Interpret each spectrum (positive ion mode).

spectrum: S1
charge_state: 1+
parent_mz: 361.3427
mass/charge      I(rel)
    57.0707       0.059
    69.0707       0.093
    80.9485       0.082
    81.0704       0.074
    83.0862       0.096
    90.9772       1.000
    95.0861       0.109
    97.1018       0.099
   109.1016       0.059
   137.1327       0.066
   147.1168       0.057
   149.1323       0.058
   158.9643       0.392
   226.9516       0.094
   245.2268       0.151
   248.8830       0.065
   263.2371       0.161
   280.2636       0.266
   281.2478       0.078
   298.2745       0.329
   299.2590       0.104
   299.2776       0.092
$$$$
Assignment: Low-mass fragments fit 137.1327 C10H17+, 109.1016 C8H13+, 97.1018 C7H13+, 95.0861 C7H11+, 83.0862 C6H11+, 81.0704 C6H9+. tR 4.6 min.

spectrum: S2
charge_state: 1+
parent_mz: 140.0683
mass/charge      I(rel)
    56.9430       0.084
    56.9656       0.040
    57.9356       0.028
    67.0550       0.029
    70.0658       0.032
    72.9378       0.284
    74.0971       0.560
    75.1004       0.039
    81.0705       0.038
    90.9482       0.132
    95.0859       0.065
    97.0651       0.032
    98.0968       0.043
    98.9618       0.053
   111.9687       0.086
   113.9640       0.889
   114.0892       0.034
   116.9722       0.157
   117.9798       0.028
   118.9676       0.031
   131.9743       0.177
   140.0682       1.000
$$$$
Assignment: No confident match or formula. tR 4.6 min.

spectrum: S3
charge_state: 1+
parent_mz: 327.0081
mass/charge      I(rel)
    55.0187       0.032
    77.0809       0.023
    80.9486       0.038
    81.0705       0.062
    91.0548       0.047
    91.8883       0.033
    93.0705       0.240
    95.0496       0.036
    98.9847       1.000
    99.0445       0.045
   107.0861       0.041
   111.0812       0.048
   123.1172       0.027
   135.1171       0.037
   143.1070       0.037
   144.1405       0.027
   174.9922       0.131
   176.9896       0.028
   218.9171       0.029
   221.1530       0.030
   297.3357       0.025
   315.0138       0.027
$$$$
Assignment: Tentative composition C9H19Cl3O4P+. tR 4.6 min.

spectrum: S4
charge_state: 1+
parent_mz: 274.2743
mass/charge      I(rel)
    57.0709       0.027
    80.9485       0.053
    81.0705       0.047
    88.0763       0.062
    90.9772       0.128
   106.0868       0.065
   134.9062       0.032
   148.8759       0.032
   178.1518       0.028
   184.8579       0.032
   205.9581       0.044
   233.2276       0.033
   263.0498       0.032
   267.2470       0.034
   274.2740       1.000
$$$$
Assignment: Tentative composition C16H36NO2+. tR 4.6 min.

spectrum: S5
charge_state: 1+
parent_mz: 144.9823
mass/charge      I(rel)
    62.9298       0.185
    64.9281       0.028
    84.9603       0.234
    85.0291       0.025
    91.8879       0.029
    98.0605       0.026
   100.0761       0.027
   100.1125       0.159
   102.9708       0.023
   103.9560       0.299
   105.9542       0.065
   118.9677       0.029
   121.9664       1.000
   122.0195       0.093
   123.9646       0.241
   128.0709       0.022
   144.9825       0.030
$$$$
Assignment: Likely inorganic or metal-containing ion. tR 4.6 min.

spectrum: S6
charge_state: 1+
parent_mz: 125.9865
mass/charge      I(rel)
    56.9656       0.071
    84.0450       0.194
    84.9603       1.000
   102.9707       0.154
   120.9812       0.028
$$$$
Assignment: Reads as calcium adduct ion (CaC3H4NO2+). tR 4.6 min.

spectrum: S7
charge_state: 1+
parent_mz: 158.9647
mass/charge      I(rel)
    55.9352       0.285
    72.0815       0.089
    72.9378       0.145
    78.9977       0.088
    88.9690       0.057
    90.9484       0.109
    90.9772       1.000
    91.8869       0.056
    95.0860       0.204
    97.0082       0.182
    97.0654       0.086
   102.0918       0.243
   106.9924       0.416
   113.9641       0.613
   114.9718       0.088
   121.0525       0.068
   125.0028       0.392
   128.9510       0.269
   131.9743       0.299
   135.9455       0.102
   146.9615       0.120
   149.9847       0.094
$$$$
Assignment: Likely inorganic or metal-containing ion. A better scan would help confirm this. tR 4.6 min.

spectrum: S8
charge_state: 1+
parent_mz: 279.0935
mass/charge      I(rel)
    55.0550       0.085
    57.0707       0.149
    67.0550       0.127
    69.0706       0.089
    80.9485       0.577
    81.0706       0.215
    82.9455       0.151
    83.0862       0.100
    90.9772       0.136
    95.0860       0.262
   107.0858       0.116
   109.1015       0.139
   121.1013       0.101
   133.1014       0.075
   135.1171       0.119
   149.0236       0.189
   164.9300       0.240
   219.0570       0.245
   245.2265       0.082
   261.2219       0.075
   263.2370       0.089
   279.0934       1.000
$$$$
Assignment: Tentative composition C18H16OP+. tR 4.6 min.

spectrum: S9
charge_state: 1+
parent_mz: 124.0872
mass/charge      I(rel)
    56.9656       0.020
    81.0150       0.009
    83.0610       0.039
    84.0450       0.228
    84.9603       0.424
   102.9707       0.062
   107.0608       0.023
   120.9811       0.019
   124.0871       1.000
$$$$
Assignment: The ion is C6H10N3+. A better scan would help confirm this. tR 4.7 min.

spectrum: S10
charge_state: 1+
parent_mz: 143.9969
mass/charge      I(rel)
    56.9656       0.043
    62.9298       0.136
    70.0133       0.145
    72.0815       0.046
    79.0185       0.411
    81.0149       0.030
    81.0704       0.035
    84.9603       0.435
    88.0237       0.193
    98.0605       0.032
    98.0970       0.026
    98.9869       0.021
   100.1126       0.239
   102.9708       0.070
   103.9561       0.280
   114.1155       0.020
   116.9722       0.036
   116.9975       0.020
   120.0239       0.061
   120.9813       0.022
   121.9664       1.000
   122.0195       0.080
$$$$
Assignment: Low-mass fragments fit 79.0185 C5H3O+. tR 4.7 min.

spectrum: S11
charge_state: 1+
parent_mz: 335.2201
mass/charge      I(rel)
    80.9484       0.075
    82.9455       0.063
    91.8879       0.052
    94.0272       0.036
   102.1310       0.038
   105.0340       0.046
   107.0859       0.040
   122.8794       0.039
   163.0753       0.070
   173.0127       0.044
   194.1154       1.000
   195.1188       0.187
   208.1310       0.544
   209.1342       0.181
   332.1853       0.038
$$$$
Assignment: Tentative composition C18H32NaO4+. This ion alone may not settle the call. Some main peaks are unassigned, so the spectrum may be mixed. tR 4.7 min.

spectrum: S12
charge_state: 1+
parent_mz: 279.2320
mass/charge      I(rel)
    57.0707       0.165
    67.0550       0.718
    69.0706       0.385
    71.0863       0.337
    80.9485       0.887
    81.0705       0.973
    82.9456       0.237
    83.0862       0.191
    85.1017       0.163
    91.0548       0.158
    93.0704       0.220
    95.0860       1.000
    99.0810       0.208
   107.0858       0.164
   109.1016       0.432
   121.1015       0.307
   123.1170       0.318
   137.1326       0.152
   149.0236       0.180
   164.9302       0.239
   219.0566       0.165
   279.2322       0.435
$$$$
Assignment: Tentatively the lipid FA 18:2;O (C18H32O3, [M+H-H2O]+). tR 4.7 min.
Peaks:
  279.2322 = C18H31O2+ (precursor)
  137.1326 = C10H17+
  123.1170 = C9H15+
  121.1015 = C9H13+
  109.1016 = C8H13+
  107.0858 = C8H11+
  99.0810 = C6H11O+
  95.0860 = C7H11+
  93.0704 = C7H9+
  91.0548 = C7H7+
  85.1017 = C6H13+
  83.0862 = C6H11+
  81.0705 = C6H9+
  71.0863 = C5H11+
  69.0706 = C5H9+
  67.0550 = C5H7+
  57.0707 = C4H9+

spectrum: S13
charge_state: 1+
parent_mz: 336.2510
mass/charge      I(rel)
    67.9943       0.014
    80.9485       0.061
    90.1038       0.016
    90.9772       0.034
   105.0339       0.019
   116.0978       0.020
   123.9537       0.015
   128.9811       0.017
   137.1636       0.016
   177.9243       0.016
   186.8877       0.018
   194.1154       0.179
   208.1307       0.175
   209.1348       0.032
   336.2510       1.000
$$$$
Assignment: The ion is C18H35NNaO3+. A better scan would help confirm this. tR 4.7 min.
Structure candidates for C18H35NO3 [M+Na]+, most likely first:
  N-palmitoylglycine, CCCCCCCCCCCCCCCC(=O)NCC(=O)O: 13%
  2-(dodecanoylamino)-4-methylpentanoic acid, CCCCCCCCCCCC(=O)NC(CC(C)C)C(=O)O: 3%
  GABA-C14:0, CCCCCCCCCCCCCC(=O)NCCCC(=O)O: 3%
  none of these: 81%
Peaks:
  336.2510 = C18H35NNaO3+ (precursor)
  208.1307 = C10H19NNaO2+
  194.1154 = C9H17NNaO2+
  105.0339 = C7H5O+

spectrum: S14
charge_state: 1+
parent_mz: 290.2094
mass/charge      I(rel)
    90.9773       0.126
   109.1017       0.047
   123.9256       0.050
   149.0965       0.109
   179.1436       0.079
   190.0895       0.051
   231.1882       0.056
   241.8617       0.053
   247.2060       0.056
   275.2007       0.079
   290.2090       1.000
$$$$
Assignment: Tentative composition C16H29NNaO2+. A better scan would help confirm this. tR 4.7 min.

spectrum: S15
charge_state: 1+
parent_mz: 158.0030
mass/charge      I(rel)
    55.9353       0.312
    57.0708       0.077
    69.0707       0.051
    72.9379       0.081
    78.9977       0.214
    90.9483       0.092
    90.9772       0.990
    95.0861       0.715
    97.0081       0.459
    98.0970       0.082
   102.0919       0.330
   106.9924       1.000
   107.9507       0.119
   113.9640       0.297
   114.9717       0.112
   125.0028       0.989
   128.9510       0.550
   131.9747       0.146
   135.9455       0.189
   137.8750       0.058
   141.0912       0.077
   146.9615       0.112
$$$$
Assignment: Unknown. tR 4.7 min.

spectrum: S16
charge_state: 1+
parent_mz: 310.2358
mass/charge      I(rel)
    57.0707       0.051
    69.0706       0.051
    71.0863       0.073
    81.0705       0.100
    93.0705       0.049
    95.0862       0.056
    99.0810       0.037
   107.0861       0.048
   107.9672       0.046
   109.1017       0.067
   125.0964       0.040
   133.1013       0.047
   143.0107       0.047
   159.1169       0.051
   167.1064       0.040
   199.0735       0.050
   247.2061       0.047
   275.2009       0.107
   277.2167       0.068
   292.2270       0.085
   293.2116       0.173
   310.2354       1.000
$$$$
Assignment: The ion is C16H33NNaO3+. This ion alone may not settle the call. tR 4.8 min.

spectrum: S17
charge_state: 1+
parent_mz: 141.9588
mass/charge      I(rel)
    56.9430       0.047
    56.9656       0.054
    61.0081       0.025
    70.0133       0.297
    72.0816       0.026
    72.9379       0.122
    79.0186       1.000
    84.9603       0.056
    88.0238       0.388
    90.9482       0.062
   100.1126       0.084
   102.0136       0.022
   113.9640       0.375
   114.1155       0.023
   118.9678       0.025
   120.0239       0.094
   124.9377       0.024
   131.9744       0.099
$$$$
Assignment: Reads as iron adduct ion (FeC3H4NO2+). A better scan would help confirm this. tR 4.8 min.

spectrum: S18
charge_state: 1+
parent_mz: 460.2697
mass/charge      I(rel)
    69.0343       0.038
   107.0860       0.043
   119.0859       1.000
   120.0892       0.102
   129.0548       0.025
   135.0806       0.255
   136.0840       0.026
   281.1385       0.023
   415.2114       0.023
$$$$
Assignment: Formula candidates: C26H38NO6+ (75% of fragment height). If C26H38NO6+: peaks explained: 135.0806 C9H11O+, 119.0859 C9H11+, 107.0860 C8H11+. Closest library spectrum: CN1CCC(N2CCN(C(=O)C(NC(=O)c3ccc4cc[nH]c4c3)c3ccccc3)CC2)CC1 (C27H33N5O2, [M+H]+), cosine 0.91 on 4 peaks; too weak to name it. tR 4.8 min.

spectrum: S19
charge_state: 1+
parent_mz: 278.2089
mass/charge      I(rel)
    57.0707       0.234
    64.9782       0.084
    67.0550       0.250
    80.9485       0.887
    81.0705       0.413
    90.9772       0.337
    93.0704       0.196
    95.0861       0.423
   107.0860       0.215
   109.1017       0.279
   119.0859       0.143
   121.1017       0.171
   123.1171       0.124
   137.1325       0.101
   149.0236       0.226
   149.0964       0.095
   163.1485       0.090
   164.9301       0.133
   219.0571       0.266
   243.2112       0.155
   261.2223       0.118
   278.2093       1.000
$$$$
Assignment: The ion is C15H29NNaO2+. This ion alone may not settle the call. tR 4.8 min.
Peaks:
  278.2093 = C15H29NNaO2+ (precursor)
  163.1485 = C12H19+
  149.0964 = C10H13O+
  137.1325 = C10H17+
  123.1171 = C9H15+
  121.1017 = C9H13+
  119.0859 = C9H11+
  109.1017 = C8H13+
  107.0860 = C8H11+
  95.0861 = C7H11+
  93.0704 = C7H9+
  81.0705 = C6H9+
  67.0550 = C5H7+
  57.0707 = C4H9+

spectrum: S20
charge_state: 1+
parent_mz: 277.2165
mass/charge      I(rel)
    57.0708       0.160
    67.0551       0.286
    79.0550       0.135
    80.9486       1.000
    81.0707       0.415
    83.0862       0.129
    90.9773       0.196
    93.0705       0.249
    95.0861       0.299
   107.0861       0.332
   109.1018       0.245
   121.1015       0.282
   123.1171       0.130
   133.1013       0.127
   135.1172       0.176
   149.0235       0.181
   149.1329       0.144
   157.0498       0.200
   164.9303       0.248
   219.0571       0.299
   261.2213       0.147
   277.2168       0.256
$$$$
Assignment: The ion is C18H29O2+. tR 4.8 min.
Peaks:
  277.2168 = C18H29O2+ (precursor)
  149.1329 = C11H17+
  135.1172 = C10H15+
  133.1013 = C10H13+
  123.1171 = C9H15+
  121.1015 = C9H13+
  109.1018 = C8H13+
  107.0861 = C8H11+
  95.0861 = C7H11+
  93.0705 = C7H9+
  83.0862 = C6H11+
  81.0707 = C6H9+
  79.0550 = C6H7+
  67.0551 = C5H7+
  57.0708 = C4H9+

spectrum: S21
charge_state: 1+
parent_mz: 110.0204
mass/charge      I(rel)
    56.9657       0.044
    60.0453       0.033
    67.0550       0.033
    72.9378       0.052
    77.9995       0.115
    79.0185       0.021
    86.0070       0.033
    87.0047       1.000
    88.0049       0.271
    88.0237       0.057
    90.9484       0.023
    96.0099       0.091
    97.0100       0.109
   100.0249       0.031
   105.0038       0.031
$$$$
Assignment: Reads as magnesium adduct ion (MgC2H4N3O+). tR 4.9 min.

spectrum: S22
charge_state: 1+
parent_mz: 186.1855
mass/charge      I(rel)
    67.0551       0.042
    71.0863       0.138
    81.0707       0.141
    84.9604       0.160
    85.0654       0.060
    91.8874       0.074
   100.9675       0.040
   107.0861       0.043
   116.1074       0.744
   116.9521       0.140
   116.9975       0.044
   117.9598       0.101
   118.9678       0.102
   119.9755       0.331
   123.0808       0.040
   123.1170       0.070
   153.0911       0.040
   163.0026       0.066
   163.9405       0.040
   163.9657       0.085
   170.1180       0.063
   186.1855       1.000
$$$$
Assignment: Tentatively N-pentylhexanamide, CCCCCNC(=O)CCCCC or a related isomer (C11H23NO, [M+H]+). tR 4.9 min.
Structure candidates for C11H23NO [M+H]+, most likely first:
  N-pentylhexanamide, CCCCCNC(=O)CCCCC: 10%
  CCC(C)CNC(=O)C(C)C(C)C (in silico): 5%
  N-[(2S)-2-methylbutyl]hexanamide, CCCCCC(=O)NCC(C)CC: 3%
  none of these: 82%
Peaks:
  186.1855 = C11H24NO+ (precursor)
  123.1170 = C9H15+
  116.1074 = C6H14NO+
  85.0654 = C5H9O+
  81.0707 = C6H9+
  71.0863 = C5H11+
  67.0551 = C5H7+

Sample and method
Species named by the depositors: Homo sapiens
Instrument: Q Exactive
Study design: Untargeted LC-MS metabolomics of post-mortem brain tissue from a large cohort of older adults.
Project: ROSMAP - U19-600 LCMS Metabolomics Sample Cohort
